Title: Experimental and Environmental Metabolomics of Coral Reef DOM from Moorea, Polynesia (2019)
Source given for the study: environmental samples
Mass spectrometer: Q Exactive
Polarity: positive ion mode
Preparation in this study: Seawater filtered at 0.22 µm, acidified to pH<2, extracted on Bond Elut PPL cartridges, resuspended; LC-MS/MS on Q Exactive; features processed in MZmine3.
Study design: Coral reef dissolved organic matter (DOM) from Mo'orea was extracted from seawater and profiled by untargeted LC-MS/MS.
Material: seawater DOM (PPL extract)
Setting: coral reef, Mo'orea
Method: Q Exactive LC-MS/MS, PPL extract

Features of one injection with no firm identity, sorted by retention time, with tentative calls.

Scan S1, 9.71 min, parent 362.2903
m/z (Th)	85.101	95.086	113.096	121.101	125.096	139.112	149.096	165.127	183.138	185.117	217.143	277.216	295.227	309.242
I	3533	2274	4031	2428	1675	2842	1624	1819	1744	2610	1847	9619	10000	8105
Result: A weak lead: FA 18:1;O3 methyl ester, C19H36O5, [M+NH4]+.
Peak assignments: 309.242: C19H33O3+; 295.227: C18H31O3+; 277.216: C18H29O2+; 217.143: C11H21O4+; 185.117: C10H17O3+; 183.138: C11H19O2+; 165.127: C11H17O+; 149.096: C10H13O+; 139.112: C9H15O+; 125.096: C8H13O+; 121.101: C9H13+; 113.096: C7H13O+; 95.086: C7H11+; 85.101: C6H13+

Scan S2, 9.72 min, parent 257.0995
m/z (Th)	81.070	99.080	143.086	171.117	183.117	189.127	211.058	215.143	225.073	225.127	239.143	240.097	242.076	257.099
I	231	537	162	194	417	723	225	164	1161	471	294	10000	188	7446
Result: Ion C16H17OS+, likely [M+H]+ of C16H16OS; structure open.
Chance of each structure for C16H16OS [M+H]+: 3-ethyl-8-methyl-6H-benzo[c]thiochromene 5-oxide, CCc1ccc2c(c1)S(=O)Cc1cc(C)ccc1-2 4%; 2,9,9-trimethylthioxanthene 10-oxide, Cc1ccc2c(c1)C(C)(C)c1ccccc1S2=O 3%; CCc1ccc2c(c1)S(=O)c1cc(CC)ccc1-2 (in silico) 3%; other 90%
Peak assignments: 257.099: C16H17OS+ (precursor); 240.097: C16H16S+•; 225.127: C16H17O+; 225.073: C15H13S+; 183.117: C14H15+; 99.080: C6H11O+

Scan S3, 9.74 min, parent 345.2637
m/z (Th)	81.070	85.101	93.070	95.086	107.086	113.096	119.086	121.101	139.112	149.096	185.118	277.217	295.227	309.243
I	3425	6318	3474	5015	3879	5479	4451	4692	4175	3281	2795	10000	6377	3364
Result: A weak lead: FA 18:1;O3 methyl ester, C19H36O5, [M+H]+.
Peak assignments: 309.243: C19H33O3+; 295.227: C18H31O3+; 277.217: C18H29O2+; 185.118: C10H17O3+; 149.096: C10H13O+; 139.112: C9H15O+; 121.101: C9H13+; 119.086: C9H11+; 113.096: C7H13O+; 107.086: C8H11+; 95.086: C7H11+; 93.070: C7H9+; 85.101: C6H13+; 81.070: C6H9+

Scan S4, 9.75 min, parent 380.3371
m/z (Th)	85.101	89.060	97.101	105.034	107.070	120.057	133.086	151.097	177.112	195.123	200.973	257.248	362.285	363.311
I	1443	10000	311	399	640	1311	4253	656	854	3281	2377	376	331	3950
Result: [M+NH4]+ of C20H42O5; probably 3,6,9,12-Tetraoxatetracosan-1-ol, CCCCCCCCCCCCOCCOCCOCCOCCO or a near isomer. Likely class: Organooxygen compounds.
Chance of each structure for C20H42O5 [M+NH4]+: 3,6,9,12-Tetraoxatetracosan-1-ol, CCCCCCCCCCCCOCCOCCOCCOCCO 80%; 2-[2-[2-[2-(3-methylundecoxy)ethoxy]ethoxy]ethoxy]ethanol, CCCCCCCCC(C)CCOCCOCCOCCOCCO 6%; other 14%
Peak assignments: 363.311: C20H43O5+; 195.123: C8H19O5+; 151.097: C6H15O4+; 107.070: C4H11O3+; 85.101: C6H13+

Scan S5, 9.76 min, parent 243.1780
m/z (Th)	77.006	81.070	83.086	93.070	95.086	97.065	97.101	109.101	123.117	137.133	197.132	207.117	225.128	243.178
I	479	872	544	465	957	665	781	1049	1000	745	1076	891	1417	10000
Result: Ion C14H27OS+, likely [M+H]+ of C14H26OS; structure open.
Peak assignments: 243.178: C14H27OS+ (precursor); 137.133: C10H17+; 123.117: C9H15+; 109.101: C8H13+; 97.101: C7H13+; 97.065: C6H9O+; 95.086: C7H11+; 93.070: C7H9+; 83.086: C6H11+; 81.070: C6H9+; 77.006: C2H5OS+

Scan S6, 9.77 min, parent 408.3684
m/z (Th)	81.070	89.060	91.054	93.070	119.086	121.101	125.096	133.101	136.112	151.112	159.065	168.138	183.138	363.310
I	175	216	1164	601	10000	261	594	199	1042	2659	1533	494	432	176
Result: [M+NH4]+ of C22H46O5; a weak lead is 2-[2-[2-(2-tetradecoxyethoxy)ethoxy]ethoxy]ethanol, CCCCCCCCCCCCCCOCCOCCOCCOCCO or something close to it. Likely class: Organooxygen compounds. This scan alone may not settle the call.
Chance of each structure for C22H46O5 [M+NH4]+: 2-[2-[2-(2-tetradecoxyethoxy)ethoxy]ethoxy]ethanol, CCCCCCCCCCCCCCOCCOCCOCCOCCO 64%; other 36%
Peak assignments: 183.138: C11H19O2+; 168.138: C10H18NO+; 151.112: C10H15O+; 125.096: C8H13O+; 119.086: C9H11+; 93.070: C7H9+; 91.054: C7H7+

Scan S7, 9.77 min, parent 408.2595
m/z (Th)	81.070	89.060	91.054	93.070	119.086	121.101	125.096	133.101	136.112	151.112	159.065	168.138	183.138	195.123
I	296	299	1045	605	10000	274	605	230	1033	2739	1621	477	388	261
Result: Ion C19H38NO8+, likely [M+NH4]+ of C19H34O8; structure open. This scan alone may not settle the call.
Peak assignments: 168.138: C10H18NO+; 159.065: C7H11O4+; 151.112: C10H15O+; 125.096: C8H13O+; 119.086: C9H11+; 93.070: C7H9+; 91.054: C7H7+

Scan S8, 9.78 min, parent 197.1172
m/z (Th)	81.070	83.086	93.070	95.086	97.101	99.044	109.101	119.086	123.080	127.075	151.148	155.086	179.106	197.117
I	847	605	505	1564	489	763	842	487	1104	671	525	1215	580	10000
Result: Ion formula probably C11H17O3+. This spectrum alone may not be enough to confirm it.
Peak assignments: 197.117: C11H17O3+ (precursor); 179.106: C11H15O2+; 127.075: C7H11O2+; 123.080: C8H11O+; 119.086: C9H11+; 109.101: C8H13+; 99.044: C5H7O2+; 97.101: C7H13+; 95.086: C7H11+; 93.070: C7H9+; 83.086: C6H11+; 81.070: C6H9+
